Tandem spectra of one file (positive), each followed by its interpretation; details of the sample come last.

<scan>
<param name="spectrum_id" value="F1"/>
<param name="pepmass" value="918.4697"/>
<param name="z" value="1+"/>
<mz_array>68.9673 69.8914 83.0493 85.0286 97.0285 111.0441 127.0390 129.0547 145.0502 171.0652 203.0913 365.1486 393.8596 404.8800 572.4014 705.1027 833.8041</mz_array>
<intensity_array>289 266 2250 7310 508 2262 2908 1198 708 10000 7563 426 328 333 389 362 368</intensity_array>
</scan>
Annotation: Fragment formulas: 203.0913 C9H15O5+, 171.0652 C8H11O4+. Likely formula C44H68O19 ([M+NH4]+, ion C44H72NO19+). Likely class: Steroids and steroid derivatives. Eluted at 292 s.
Ranked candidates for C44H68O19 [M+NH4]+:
COC1CC(OC2CCC3(C)C(CCC4C3CCC3(C)C(C5=CC(=O)OC5)C(OC(C)=O)CC43O)C2)OC(C)C1OC1OC(COC2OC(CO)C(O)C(O)C2O)C(O)C(O)C1O: 11%
COC1C(O)C(C)OC(OC2C(CO)OC(OCC3OC(OC4CCC5(C)C(CCC6C5CCC5(C)C(C7=CC(=O)OC7)CCC65O)C4)C(O)C(O)C3O)C(O)C2O)C1OC(C)=O: 4%
not listed: 85%

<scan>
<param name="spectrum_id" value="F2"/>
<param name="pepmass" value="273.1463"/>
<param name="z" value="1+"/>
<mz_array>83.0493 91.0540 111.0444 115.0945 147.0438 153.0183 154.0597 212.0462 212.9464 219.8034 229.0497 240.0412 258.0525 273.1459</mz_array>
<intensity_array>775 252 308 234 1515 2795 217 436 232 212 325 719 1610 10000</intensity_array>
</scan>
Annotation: Fragments with one fitting formula: 111.0444 C6H7O2+, 91.0540 C7H7+, 83.0493 C5H7O+. Eluted at 263 s.

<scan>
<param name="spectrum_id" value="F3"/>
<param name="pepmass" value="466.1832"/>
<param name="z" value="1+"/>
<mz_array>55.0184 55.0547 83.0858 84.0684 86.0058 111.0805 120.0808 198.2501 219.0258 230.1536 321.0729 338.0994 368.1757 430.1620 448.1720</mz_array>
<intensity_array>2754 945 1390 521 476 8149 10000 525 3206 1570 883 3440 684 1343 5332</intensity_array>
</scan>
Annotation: Formula candidates: C24H29NNaO7+ (79% of fragment height); C30H28NO2S+ (82% of fragment height); C22H32N3O4S2+ (89% of fragment height). Top candidate: [M+Na]+ of C24H29NO7. If C24H29NNaO7+: main product ions: 120.0808 C8H10N+, 111.0805 C7H11O+. Precursor loses H2O to 448.1720, 2 H2O to 430.1620. Eluted at 289 s.

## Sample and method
Mass spectrometer: Q Exactive
Preparation in this study: Natural product library plates analysed by LC-MS/MS, Q Exactive, positive ionisation mode.
Material: natural product library plate
Method: Q Exactive, positive mode
Data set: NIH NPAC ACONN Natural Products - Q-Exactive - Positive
